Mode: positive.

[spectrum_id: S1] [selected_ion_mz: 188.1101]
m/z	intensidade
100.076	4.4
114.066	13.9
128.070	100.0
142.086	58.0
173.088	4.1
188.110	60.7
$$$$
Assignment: No confident match or formula. Retention 134 s.

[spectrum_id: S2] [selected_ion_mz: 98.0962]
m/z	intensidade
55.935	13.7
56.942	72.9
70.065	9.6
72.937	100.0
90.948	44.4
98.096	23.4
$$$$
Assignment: Ion formula C6H12N+; adduct and structure open. Much of the strong signal is not assigned to this ion. Retention 134 s.

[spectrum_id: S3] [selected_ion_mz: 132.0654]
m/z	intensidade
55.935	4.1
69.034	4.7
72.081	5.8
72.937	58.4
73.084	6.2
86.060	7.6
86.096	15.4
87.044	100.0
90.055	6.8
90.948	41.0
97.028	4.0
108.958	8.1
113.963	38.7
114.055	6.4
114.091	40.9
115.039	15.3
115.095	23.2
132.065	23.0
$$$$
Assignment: Ion formula C5H10NO3+; adduct and structure open. Retention 135 s.

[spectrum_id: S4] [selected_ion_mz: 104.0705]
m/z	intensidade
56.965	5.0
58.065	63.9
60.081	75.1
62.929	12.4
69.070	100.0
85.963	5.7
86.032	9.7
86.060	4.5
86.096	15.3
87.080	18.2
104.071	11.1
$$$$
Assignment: Ion C4H10NO2+, likely [M+H]+ of C4H9NO2; structure open. Retention 136 s.

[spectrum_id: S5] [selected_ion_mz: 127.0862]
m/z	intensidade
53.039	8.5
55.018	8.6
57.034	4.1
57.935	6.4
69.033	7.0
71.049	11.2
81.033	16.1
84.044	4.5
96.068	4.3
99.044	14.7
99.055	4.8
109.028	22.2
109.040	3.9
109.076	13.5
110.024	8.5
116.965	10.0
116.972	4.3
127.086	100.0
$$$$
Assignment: Ion C6H11N2O+, likely [M+H]+ of C6H10N2O; structure open. Estimated probability 0.94. Retention 139 s.
Assigned peaks: 53.039 C4H5+ (C2H6N2O lost); 55.018 C3H3O+ (C3H8N2 lost); 57.034 C3H5O+ (C3H6N2 lost); 69.033 C4H5O+ (C2H6N2 lost); 71.049 C4H7O+ (C2H4N2 lost); 81.033 C5H5O+ (CH6N2 lost); 84.044 C4H6NO+ (C2H5N lost); 99.055 C4H7N2O+ (C2H4 lost); 109.076 C6H9N2+ (H2O lost); 127.086 C6H11N2O+ (precursor)

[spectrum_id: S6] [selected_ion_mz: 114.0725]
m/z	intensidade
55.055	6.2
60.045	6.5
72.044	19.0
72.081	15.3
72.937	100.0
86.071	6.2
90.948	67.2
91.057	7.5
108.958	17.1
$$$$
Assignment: Unknown. Retention 140 s.

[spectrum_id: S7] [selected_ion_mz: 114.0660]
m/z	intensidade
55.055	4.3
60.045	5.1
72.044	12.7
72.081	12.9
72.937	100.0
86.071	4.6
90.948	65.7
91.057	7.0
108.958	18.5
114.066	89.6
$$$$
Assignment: Ion formula C4H8N3O+; adduct and structure open. A better scan would help confirm this. Much of the strong signal is not assigned to this ion. Retention 140 s.

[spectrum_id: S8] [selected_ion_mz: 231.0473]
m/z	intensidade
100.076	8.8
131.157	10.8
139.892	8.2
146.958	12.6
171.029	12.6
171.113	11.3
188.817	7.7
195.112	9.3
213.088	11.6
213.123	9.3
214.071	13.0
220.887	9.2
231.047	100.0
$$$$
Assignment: Best ion formula, uncertain: C7H12NaO7+. Another ion of the same compound would help confirm this. Retention 141 s.

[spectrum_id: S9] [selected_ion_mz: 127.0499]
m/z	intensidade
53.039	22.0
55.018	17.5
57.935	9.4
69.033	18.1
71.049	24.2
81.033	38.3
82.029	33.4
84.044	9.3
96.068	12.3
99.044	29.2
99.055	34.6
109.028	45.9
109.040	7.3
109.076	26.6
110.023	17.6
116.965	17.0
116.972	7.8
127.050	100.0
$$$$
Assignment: Ion C5H7N2O2+, likely [M+H]+ of C5H6N2O2; structure open. Estimated probability 0.81. Retention 141 s.
Assigned peaks: 53.039 C4H5+ (CH2N2O2 lost); 55.018 C3H3O+ (C2H4N2O lost); 69.033 C4H5O+ (CH2N2O lost); 71.049 C4H7O+ (CN2O lost); 82.029 C4H4NO+ (CH3NO lost); 84.044 C4H6NO+ (HNCO lost); 99.055 C4H7N2O+ (CO lost); 109.040 C5H5N2O+ (H2O lost); 110.023 C5H4NO2+ (NH3 lost); 127.050 C5H7N2O2+ (precursor)

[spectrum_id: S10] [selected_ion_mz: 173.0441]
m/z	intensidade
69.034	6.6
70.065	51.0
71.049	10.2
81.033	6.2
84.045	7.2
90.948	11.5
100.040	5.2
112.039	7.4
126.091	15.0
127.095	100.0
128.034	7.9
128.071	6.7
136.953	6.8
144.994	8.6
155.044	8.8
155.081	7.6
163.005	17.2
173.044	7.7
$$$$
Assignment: Fragments with one fitting formula: 128.034 C5H6NO3+, 112.039 C5H6NO2+, 100.040 C4H6NO2+, 81.033 C5H5O+, 71.049 C4H7O+, 69.034 C4H5O+. Retention 141 s.

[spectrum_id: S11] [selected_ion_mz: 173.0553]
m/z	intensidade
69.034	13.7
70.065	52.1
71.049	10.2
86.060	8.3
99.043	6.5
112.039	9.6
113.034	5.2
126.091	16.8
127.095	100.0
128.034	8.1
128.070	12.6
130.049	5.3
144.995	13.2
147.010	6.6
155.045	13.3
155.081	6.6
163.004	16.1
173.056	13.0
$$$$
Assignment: Best ion formula, uncertain: C6H9N2O4+. Retention 142 s.

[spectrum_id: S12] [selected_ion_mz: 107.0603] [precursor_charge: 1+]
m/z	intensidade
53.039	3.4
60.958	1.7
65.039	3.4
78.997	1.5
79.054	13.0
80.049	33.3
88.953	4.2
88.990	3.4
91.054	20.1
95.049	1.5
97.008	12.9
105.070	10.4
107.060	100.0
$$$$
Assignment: Best ion formula, uncertain: C6H7N2+. Retention 142 s.

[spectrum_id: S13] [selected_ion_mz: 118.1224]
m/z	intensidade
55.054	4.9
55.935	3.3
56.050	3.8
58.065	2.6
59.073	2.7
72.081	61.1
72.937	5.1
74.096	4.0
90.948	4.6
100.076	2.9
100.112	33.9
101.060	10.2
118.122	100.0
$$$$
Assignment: Tentatively N,N-Diethylethanolamine, CCN(CC)CCO (C6H15NO, [M+H]+). Estimated probability 0.53. Retention 143 s.
Structure candidates for C6H15NO [M+H]+, most likely first: 0.53 N,N-Diethylethanolamine, CCN(CC)CCO; 0.47 other
Assigned peaks: 55.054 C4H7+ (C2H9NO lost); 56.050 C3H6N+ (C3H10O lost); 58.065 C3H8N+ (C3H8O lost); 72.081 C4H10N+ (C2H6O lost); 74.096 C4H12N+ (C2H4O lost); 100.112 C6H14N+ (H2O lost); 118.122 C6H16NO+ (precursor)

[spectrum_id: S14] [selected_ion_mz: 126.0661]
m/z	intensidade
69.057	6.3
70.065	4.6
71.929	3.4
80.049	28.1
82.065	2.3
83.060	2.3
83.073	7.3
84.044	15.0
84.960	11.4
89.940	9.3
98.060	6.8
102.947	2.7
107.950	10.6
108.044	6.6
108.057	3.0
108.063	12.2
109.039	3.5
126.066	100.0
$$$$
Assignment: Ion C5H8N3O+, likely [M+H]+ of C5H7N3O; structure open. Retention 143 s.

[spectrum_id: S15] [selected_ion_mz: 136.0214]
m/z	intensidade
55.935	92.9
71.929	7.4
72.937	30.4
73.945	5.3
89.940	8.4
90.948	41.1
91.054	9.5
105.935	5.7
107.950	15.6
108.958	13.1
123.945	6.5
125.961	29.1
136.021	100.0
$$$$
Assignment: Likely inorganic or metal-containing ion. Estimated probability 0.80. Retention 144 s.

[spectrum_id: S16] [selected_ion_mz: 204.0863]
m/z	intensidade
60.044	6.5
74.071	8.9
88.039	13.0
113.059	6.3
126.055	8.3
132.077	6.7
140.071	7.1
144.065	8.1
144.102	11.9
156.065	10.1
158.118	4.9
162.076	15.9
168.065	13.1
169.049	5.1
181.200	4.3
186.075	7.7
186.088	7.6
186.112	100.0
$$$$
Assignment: Ion formula C8H14NO5+; adduct and structure open. Retention 145 s.

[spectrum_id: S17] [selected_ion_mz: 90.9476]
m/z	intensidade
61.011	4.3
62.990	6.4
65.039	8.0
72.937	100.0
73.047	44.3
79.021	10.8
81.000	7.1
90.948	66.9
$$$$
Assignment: Losses from the precursor: H2O to 72.937. Retention 146 s.

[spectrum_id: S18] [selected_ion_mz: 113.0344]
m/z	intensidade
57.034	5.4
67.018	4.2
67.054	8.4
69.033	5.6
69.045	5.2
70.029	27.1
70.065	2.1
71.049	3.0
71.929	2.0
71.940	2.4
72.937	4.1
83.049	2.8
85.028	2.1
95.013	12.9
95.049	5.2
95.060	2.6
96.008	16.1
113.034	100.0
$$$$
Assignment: Likely Uracil, O=c1cc[nH]c(=O)[nH]1 (C4H4N2O2, [M+H]+). Estimated probability 0.76. Retention 146 s.
Structure candidates for C4H4N2O2 [M+H]+, most likely first: 0.76 Uracil, O=c1cc[nH]c(=O)[nH]1; 0.24 other
Assigned peaks: 57.034 C3H5O+ (CN2O lost); 69.045 C3H5N2+ (CO2 lost); 70.029 C3H4NO+ (HNCO lost); 96.008 C4H2NO2+ (NH3 lost); 113.034 C4H5N2O2+ (precursor)

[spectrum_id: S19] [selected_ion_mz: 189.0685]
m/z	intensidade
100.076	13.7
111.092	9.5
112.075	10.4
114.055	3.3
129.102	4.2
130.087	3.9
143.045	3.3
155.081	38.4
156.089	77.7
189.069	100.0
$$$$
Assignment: Best ion formula, uncertain: C7H13N2O2S+. Estimated probability 0.57. Retention 147 s.
Assigned peaks: 100.076 C5H10NO+ (C2H3NOS lost); 111.092 C6H11N2+ (CH2O2S lost); 112.075 C6H10NO+ (CH3NOS lost); 114.055 C5H8NO2+ (C2H5NS lost); 129.102 C6H13N2O+ (COS lost); 130.087 C6H12NO2+ (CHNS lost); 155.081 C7H11N2O2+ (H2S lost); 189.069 C7H13N2O2S+ (precursor)

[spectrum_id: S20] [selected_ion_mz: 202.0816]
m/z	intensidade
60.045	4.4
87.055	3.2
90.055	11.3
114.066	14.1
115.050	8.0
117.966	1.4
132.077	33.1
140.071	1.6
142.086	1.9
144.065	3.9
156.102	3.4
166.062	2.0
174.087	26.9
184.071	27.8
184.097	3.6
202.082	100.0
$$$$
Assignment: Losses from the precursor: H2O to 184.071, CO to 174.087. Fragments with one fitting formula: 174.087 C6H12N3O3+, 144.065 C6H10NO3+, 115.050 C4H7N2O2+, 114.066 C4H8N3O+, 90.055 C3H8NO2+, 87.055 C3H7N2O+, 60.045 C2H6NO+. Retention 148 s.

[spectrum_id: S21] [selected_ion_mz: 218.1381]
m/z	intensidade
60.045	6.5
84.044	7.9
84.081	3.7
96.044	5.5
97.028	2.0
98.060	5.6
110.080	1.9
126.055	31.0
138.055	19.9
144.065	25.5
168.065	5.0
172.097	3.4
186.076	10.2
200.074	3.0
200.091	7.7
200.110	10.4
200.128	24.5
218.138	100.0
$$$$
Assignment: Best ion formula, uncertain: C10H20NO4+. Estimated probability 0.88. Retention 148 s.
Assigned peaks: 60.045 C2H6NO+; 84.044 C4H6NO+; 84.081 C5H10N+; 96.044 C5H6NO+; 97.028 C5H5O2+; 98.060 C5H8NO+; 138.055 C7H8NO2+ (C3H12O2 lost); 144.065 C6H10NO3+ (C4H10O lost); 172.097 C8H14NO3+ (C2H6O lost); 200.128 C10H18NO3+ (H2O lost); 218.138 C10H20NO4+ (precursor)

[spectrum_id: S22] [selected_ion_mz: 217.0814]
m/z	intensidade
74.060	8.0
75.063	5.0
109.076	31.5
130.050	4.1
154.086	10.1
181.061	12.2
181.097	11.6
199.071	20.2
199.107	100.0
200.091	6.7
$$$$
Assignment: Best ion formula, uncertain: C8H13N2O5+. Retention 149 s.

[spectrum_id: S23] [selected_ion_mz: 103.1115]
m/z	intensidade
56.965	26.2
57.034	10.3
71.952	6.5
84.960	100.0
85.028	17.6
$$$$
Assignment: Ion C6H15O+, likely [M+H]+ of C6H14O; structure open. Much of the strong signal is not assigned to this ion. Retention 149 s.

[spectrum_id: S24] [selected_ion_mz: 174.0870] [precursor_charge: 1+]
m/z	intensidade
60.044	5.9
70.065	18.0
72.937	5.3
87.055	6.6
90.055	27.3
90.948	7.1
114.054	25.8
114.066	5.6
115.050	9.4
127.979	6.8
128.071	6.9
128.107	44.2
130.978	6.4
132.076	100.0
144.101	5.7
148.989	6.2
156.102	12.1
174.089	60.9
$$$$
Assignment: Ion C6H12N3O3+, likely [M+H]+ of C6H11N3O3; structure open. Class: Carboxylic acids and derivatives. Estimated probability 0.79. Retention 149 s.
Structure candidates for C6H11N3O3 [M+H]+, most likely first: 0.16 2-oxoarginine, N=C(N)NCCCC(=O)C(=O)O; 0.13 3-[[acetamido(amino)methylidene]amino]propanoic acid, CC(=O)NC(N)=NCCC(=O)O; 0.71 other
Assigned peaks: 60.044 C2H6NO+; 70.065 C4H8N+; 87.055 C3H7N2O+ (C3H5NO2 lost); 90.055 C3H8NO2+ (C3H4N2O lost); 114.054 C5H8NO2+ (CH4N2O lost); 114.066 C4H8N3O+ (C2H4O2 lost); 115.050 C4H7N2O2+ (C2H5NO lost); 132.076 C4H10N3O2+ (C2H2O lost); 174.089 C6H12N3O3+ (precursor)

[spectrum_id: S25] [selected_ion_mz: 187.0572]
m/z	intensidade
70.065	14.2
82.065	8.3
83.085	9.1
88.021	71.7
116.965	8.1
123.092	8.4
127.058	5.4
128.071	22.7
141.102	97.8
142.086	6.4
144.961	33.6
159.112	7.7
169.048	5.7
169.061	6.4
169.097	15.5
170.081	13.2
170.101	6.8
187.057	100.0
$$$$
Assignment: Fragments with one fitting formula: 82.065 C5H8N+. Retention 150 s.

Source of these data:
Organism: Homo sapiens
Sample metadata: extract: lyophilized; treatment: omnivore diet; material: stool; method: LC-MS/MS positive, data-dependent MS2 setting IE2
Study: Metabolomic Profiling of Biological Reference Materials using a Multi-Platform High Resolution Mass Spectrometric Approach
